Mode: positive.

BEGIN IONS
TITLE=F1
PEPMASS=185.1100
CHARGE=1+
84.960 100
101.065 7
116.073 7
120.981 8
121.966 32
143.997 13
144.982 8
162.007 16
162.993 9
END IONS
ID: Reads as inorganic or metal-containing ion. This scan alone may not settle the call. (p = 0.78). Observed at 4.4 min.

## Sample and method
MS platform: Q Exactive
Method: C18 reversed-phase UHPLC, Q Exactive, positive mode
Run type: blank
Title: SEED - Rat Cecum
